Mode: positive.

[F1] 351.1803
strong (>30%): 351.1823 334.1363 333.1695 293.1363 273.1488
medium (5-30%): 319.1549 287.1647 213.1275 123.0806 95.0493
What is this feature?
Likely formula C19H26O6 ([M+H]+, ion C19H27O6+). A better scan would help confirm this. Confidence 0.83. tR 488 s.
Peaks: 95.0493 C6H7O+; 213.1275 C15H17O+; 273.1488 C17H21O3+; 287.1647 C18H23O3+; 319.1549 C18H23O5+; 333.1695 C19H25O5+; 351.1823 C19H27O6+ precursor

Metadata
Source given for the study: environmental samples
Instrument: Q Exactive
Preparation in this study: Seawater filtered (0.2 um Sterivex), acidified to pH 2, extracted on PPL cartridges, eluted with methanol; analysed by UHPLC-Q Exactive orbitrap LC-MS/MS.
Run details: extract: PPL solid-phase extraction, methanol eluate; material: seawater dissolved organic matter extract
Data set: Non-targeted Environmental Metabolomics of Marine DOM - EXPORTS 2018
